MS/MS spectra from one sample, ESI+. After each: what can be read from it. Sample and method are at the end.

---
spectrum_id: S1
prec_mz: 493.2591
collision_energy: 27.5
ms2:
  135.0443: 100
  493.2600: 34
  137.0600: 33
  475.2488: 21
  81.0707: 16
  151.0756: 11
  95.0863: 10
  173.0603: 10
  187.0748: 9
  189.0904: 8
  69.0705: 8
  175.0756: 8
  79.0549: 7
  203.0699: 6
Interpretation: Likely formula C30H36O6 ([M+H]+, ion C30H37O6+). Likely class: Furanoid lignans. Confidence 0.76.
Peak assignments: 493.2600 = C30H37O6+ precursor | 475.2488 = C30H35O5+ (loss of H2O) | 203.0699 = C12H11O3+ | 187.0748 = C12H11O2+ | 175.0756 = C11H11O2+ | 173.0603 = C11H9O2+ | 151.0756 = C9H11O2+ | 137.0600 = C8H9O2+ | 135.0443 = C8H7O2+ | 95.0863 = C7H11+ | 81.0707 = C6H9+ | 79.0549 = C6H7+ | 69.0705 = C5H9+

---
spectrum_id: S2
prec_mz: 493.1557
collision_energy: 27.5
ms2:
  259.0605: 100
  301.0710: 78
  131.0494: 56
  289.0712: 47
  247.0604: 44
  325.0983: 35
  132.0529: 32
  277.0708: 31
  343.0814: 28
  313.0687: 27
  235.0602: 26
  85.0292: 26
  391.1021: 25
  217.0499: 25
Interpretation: By mass alone: 85.0292 C4H5O2+.

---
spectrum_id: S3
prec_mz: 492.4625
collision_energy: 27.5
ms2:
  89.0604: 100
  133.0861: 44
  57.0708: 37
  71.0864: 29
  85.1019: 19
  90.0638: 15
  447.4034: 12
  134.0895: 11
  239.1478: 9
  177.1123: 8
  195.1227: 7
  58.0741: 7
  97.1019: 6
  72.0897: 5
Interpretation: [M+NH4]+ of C28H58O5; a weak lead is 2-[2-[2-(2-icosoxyethoxy)ethoxy]ethoxy]ethanol, CCCCCCCCCCCCCCCCCCCCOCCOCCOCCOCCO or something close to it. Likely class: Organooxygen compounds. Confidence 0.50.
Peak assignments: 195.1227 = C8H19O5+ | 97.1019 = C7H13+ | 85.1019 = C6H13+ | 71.0864 = C5H11+ | 57.0708 = C4H9+
Structure candidates for C28H58O5 [M+NH4]+, most likely first: 2-[2-[2-(2-icosoxyethoxy)ethoxy]ethoxy]ethanol, CCCCCCCCCCCCCCCCCCCCOCCOCCOCCOCCO: 0.50 | something else: 0.50

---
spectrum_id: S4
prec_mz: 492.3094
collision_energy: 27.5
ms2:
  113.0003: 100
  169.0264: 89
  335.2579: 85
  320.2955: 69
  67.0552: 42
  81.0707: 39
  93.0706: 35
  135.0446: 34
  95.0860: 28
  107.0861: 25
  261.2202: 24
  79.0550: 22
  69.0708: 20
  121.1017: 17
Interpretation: By mass alone: 121.1017 C9H13+, 107.0861 C8H11+, 95.0860 C7H11+, 93.0706 C7H9+. Formula candidates: C24H47NO7P+ (77% of fragment height).

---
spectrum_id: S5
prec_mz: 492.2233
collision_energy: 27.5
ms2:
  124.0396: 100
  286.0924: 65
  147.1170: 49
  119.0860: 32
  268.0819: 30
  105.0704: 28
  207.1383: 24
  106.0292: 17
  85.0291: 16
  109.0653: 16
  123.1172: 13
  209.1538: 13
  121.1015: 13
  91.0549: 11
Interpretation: Ion formula probably C25H34NO9+. Confidence 0.90.
Peak assignments: 286.0924 = C12H16NO7+ | 268.0819 = C12H14NO6+ | 209.1538 = C13H21O2+ | 207.1383 = C13H19O2+ | 147.1170 = C11H15+ | 124.0396 = C6H6NO2+ | 123.1172 = C9H15+ | 121.1015 = C9H13+ | 119.0860 = C9H11+ | 109.0653 = C7H9O+ | 106.0292 = C6H4NO+ | 105.0704 = C8H9+ | 91.0549 = C7H7+ | 85.0291 = C4H5O2+

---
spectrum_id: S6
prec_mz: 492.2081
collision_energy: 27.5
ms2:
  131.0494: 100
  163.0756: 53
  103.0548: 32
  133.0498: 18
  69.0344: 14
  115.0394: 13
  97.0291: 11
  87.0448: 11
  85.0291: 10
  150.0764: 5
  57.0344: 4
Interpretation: [M+NH4]+ of C21H30O12; a weak lead is COc1cc(C=CCO)ccc1OC1OC(COC2OCC(O)(CO)C2O)C(O)C(O)C1O or something close to it. Confidence 0.52.
Peak assignments: 163.0756 = C10H11O2+ | 150.0764 = C5H12NO4+ | 133.0498 = C5H9O4+ | 131.0494 = C9H7O+ | 115.0394 = C5H7O3+ | 103.0548 = C8H7+ | 97.0291 = C5H5O2+ | 87.0448 = C4H7O2+ | 85.0291 = C4H5O2+ | 69.0344 = C4H5O+ | 57.0344 = C3H5O+
Structure candidates for C21H30O12 [M+NH4]+, most likely first: COc1cc(C=CCO)ccc1OC1OC(CO)C(O)C(OC2OCC(O)(CO)C2O)C1O: 0.06 | COc1cc(C=CCOC2OC(COC3OCC(O)(CO)C3O)C(O)C(O)C2O)ccc1O: 0.04 | COc1cc(C=CCO)ccc1OC1OC(COC2OCC(O)(CO)C2O)C(O)C(O)C1O: 0.04 | something else: 0.86

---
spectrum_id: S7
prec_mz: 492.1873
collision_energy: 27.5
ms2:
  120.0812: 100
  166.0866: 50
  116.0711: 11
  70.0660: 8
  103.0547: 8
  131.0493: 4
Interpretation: Formula candidates: C24H30NO10+ (80% of fragment height). Assuming C24H30NO10+: fragments: 166.0866 C9H12NO2+, 131.0493 C9H7O+, 103.0547 C8H7+.

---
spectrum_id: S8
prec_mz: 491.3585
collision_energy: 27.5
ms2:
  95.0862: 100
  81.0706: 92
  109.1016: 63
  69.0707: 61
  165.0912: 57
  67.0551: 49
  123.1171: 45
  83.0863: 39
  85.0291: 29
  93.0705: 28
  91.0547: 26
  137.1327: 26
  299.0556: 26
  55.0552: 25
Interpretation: Formula candidates: C26H51O8+ (80% of fragment height). The first would be C26H50O8 as [M+H]+. Assuming C26H51O8+: assigned ions: 165.0912 C10H13O2+, 137.1327 C10H17+, 123.1171 C9H15+, 109.1016 C8H13+, 95.0862 C7H11+, 93.0705 C7H9+, 91.0547 C7H7+, 85.0291 C4H5O2+, 83.0863 C6H11+, 81.0706 C6H9+, 69.0707 C5H9+, 67.0551 C5H7+, 55.0552 C4H7+.

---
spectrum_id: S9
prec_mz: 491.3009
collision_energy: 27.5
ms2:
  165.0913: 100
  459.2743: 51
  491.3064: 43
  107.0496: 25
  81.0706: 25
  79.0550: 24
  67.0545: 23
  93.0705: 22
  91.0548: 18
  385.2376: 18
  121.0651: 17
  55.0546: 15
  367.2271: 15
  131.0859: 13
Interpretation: Ion formula probably C28H43O7+. Confidence 0.56.
Peak assignments: 491.3064 = C28H43O7+ precursor | 459.2743 = C27H39O6+ (loss of CH4O) | 385.2376 = C24H33O4+ | 165.0913 = C10H13O2+ | 131.0859 = C10H11+ | 121.0651 = C8H9O+ | 107.0496 = C7H7O+ | 93.0705 = C7H9+ | 91.0548 = C7H7+ | 81.0706 = C6H9+ | 79.0550 = C6H7+ | 67.0545 = C5H7+ | 55.0546 = C4H7+

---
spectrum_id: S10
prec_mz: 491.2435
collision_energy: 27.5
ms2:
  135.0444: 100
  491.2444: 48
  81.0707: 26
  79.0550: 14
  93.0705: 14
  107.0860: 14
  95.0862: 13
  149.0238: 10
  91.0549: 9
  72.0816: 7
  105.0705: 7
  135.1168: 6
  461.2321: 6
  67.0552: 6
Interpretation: Ion formula probably C30H35O6+. Confidence 0.78.
Peak assignments: 491.2444 = C30H35O6+ precursor | 461.2321 = C29H33O5+ (loss of CH2O) | 149.0238 = C8H5O3+ | 135.1168 = C10H15+ | 135.0444 = C8H7O2+ | 107.0860 = C8H11+ | 105.0705 = C8H9+ | 95.0862 = C7H11+ | 93.0705 = C7H9+ | 91.0549 = C7H7+ | 81.0707 = C6H9+ | 79.0550 = C6H7+ | 67.0552 = C5H7+

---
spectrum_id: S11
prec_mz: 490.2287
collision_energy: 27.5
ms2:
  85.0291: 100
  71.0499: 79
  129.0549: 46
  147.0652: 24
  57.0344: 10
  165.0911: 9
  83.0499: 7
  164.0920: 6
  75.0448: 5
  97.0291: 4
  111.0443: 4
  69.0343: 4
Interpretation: [M+NH4]+ of C22H32O11; a weak lead is Eugenol rutinoside, C=CCc1ccc(OC2OC(COC3OC(C)C(O)C(O)C3O)C(O)C(O)C2O)c(OC)c1 or something close to it. Confidence 0.52.
Peak assignments: 165.0911 = C10H13O2+ | 164.0920 = C6H14NO4+ | 147.0652 = C6H11O4+ | 129.0549 = C6H9O3+ | 111.0443 = C6H7O2+ | 97.0291 = C5H5O2+ | 85.0291 = C4H5O2+ | 83.0499 = C5H7O+ | 75.0448 = C3H7O2+ | 71.0499 = C4H7O+ | 69.0343 = C4H5O+ | 57.0344 = C3H5O+
Structure candidates for C22H32O11 [M+NH4]+, most likely first: Eugenol rutinoside, C=CCc1ccc(OC2OC(COC3OC(C)C(O)C(O)C3O)C(O)C(O)C2O)c(OC)c1: 0.35 | something else: 0.65

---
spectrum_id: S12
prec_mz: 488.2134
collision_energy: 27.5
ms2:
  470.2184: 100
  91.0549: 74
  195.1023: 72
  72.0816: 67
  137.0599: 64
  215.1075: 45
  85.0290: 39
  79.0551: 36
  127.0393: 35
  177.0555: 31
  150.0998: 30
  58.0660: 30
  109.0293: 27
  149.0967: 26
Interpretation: Ion formula probably C22H34NO11+. Confidence 0.57.
Peak assignments: 215.1075 = C14H15O2+ | 195.1023 = C11H15O3+ | 177.0555 = C10H9O3+ | 149.0967 = C10H13O+ | 137.0599 = C8H9O2+ | 127.0393 = C6H7O3+ | 109.0293 = C6H5O2+ | 91.0549 = C7H7+ | 85.0290 = C4H5O2+ | 79.0551 = C6H7+ | 72.0816 = C4H10N+ | 58.0660 = C3H8N+

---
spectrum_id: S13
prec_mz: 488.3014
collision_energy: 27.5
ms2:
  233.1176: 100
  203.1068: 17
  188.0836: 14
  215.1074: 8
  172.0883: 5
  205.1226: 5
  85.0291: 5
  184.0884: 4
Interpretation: Ion formula probably C28H42NO6+. Confidence 0.86.
Peak assignments: 233.1176 = C14H17O3+ | 215.1074 = C14H15O2+ | 205.1226 = C13H17O2+ | 203.1068 = C13H15O2+ | 188.0836 = C12H12O2+• | 85.0291 = C4H5O2+

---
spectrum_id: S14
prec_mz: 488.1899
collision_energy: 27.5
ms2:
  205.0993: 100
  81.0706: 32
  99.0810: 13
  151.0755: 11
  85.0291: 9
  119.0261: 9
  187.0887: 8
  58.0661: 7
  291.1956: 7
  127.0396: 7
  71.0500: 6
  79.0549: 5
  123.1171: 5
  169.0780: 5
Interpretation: By mass alone: 127.0396 C6H7O3+, 123.1171 C9H15+, 99.0810 C6H11O+, 85.0291 C4H5O2+, 81.0706 C6H9+, 79.0549 C6H7+. Formula candidates: C18H35NO12P+ (85% of fragment height).

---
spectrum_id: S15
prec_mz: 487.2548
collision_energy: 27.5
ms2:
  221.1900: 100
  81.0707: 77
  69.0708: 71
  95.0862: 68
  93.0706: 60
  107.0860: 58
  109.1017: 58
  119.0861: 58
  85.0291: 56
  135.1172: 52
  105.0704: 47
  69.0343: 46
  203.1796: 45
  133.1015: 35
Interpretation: Ion formula probably C24H39O10+. Confidence 0.81.
Peak assignments: 221.1900 = C15H25O+ | 203.1796 = C15H23+ | 135.1172 = C10H15+ | 133.1015 = C10H13+ | 119.0861 = C9H11+ | 109.1017 = C8H13+ | 107.0860 = C8H11+ | 105.0704 = C8H9+ | 95.0862 = C7H11+ | 93.0706 = C7H9+ | 85.0291 = C4H5O2+ | 81.0707 = C6H9+ | 69.0708 = C5H9+ | 69.0343 = C4H5O+

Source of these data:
Species named by the depositors: Zanthoxylum armatum
Acquired on: Q Exactive
Project: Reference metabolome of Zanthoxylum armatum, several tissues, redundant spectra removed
